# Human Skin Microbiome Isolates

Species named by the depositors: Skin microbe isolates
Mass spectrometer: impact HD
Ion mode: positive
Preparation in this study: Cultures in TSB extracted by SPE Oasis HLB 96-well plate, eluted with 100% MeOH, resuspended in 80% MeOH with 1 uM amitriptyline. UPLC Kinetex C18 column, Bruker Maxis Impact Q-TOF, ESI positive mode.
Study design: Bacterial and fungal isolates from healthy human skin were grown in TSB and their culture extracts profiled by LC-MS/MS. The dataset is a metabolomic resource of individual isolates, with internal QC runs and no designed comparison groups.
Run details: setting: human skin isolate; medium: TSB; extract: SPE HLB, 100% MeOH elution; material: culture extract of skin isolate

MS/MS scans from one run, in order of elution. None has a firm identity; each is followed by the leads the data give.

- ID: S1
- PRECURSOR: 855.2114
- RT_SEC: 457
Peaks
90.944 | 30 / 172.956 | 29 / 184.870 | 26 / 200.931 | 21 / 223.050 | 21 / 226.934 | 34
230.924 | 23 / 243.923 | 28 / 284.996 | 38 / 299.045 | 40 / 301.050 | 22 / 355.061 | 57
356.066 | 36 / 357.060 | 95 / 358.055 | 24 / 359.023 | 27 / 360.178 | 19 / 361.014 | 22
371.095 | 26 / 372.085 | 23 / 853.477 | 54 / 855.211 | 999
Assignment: Ion formula probably C42H40NaO18+. A better scan would help confirm this.
Assigned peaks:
172.956 CHO10+
356.066 C20H13NaO5+•
357.060 C18H13O8+
359.023 C11H12NaO12+
360.178 C17H28O8+•
371.095 C14H20NaO10+
855.211 C42H40NaO18+ precursor

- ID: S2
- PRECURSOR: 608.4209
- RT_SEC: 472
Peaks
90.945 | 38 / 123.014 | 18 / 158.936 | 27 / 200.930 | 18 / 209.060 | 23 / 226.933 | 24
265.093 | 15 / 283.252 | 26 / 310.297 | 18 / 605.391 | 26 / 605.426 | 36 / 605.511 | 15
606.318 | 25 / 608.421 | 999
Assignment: Ion formula probably C31H64NO6P2+. A better scan would help confirm this.

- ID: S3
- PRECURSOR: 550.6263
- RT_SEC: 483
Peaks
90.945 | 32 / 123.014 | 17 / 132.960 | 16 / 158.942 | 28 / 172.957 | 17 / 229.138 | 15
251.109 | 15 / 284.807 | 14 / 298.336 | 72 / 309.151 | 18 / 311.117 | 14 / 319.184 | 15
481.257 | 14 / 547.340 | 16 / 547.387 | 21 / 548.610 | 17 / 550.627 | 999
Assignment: Reads as inorganic or metal-containing ion. A better scan would help confirm this.

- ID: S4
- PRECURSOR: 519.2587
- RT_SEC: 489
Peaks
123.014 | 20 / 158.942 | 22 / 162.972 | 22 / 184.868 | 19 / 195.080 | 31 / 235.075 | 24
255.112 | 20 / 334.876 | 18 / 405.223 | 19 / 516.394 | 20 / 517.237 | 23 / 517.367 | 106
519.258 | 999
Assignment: Ion formula probably C27H34F3N4O3+.

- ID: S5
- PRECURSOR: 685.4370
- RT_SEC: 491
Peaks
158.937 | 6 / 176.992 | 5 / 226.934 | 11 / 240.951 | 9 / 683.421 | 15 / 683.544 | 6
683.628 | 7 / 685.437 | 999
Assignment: Composition C42H63NaO4P+; not identified further. Another ion of the same compound would help confirm this.

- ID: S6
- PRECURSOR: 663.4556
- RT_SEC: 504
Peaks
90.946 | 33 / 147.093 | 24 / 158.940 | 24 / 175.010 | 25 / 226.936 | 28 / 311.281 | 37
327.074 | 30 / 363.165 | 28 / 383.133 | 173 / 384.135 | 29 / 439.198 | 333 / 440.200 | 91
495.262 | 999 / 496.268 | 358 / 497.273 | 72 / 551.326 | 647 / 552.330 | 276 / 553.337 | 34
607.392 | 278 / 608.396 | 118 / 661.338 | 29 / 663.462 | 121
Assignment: Composition C42H64O4P+; not identified further. A better scan would help confirm this.

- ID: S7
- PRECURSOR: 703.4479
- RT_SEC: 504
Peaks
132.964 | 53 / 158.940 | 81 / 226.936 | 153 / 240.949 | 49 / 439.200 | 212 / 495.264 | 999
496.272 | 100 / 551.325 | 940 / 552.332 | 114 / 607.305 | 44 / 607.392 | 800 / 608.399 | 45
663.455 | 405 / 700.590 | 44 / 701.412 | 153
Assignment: Ion formula probably C42H65NaO5P+.
Assigned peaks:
439.200 C24H33NaO4P+
495.264 C28H41NaO4P+
551.325 C32H49NaO4P+
552.332 C32H50NaO4P+•
607.392 C38H56O4P+ (C4H9NaO lost)
663.455 C42H64O4P+ (HNaO lost)

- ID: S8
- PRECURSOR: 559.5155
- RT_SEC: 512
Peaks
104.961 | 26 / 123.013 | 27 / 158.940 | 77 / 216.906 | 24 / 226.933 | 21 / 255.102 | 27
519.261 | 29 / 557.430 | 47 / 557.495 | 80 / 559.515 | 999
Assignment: Reads as inorganic or metal-containing ion. A better scan would help confirm this.

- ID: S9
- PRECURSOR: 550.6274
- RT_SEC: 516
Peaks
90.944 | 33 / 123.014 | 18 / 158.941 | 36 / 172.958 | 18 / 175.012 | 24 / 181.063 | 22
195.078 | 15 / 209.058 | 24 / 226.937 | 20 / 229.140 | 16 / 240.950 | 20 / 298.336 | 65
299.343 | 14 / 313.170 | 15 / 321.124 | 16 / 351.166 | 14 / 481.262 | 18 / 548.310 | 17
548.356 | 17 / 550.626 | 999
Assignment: Reads as inorganic or metal-containing ion. A better scan would help confirm this.

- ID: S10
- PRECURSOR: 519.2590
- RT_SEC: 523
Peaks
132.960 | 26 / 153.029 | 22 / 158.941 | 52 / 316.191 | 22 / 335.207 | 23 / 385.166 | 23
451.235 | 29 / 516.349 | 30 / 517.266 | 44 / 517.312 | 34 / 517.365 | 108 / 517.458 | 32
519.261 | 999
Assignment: Composition C27H34F3N4O3+; not identified further. A better scan would help confirm this.

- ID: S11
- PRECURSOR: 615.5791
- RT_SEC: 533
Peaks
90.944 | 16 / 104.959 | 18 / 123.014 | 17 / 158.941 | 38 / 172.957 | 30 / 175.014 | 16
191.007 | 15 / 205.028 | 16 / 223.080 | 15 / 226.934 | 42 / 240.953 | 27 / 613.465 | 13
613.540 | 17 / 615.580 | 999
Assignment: Reads as inorganic or metal-containing ion.

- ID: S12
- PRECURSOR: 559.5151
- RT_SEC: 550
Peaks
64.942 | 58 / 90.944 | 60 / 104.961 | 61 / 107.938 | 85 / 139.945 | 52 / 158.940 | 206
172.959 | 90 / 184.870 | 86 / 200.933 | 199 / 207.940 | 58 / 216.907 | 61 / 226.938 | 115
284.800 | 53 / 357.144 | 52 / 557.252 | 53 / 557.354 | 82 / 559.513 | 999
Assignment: Reads as inorganic or metal-containing ion.

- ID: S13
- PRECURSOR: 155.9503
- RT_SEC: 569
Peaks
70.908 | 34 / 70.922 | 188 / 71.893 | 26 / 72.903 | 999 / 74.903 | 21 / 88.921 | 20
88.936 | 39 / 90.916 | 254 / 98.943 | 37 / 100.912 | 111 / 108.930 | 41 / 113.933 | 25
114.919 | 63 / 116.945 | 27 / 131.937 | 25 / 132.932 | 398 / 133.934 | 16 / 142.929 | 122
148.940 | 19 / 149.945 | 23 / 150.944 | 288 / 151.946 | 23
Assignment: Reads as inorganic or metal-containing ion.

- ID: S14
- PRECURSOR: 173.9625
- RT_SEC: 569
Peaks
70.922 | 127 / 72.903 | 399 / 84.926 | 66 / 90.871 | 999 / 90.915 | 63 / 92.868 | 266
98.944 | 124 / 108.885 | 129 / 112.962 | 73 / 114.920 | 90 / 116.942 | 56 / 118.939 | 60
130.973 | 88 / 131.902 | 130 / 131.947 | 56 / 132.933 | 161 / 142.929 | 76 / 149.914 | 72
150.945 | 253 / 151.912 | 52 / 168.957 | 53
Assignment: Reads as inorganic or metal-containing ion.

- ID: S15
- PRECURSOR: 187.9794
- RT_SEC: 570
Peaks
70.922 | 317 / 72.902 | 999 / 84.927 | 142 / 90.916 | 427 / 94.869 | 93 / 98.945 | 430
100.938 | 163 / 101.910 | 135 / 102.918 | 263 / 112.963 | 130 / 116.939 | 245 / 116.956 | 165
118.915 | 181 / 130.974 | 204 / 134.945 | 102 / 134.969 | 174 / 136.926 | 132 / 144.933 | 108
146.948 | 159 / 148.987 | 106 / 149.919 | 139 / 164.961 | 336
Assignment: Reads as inorganic or metal-containing ion.
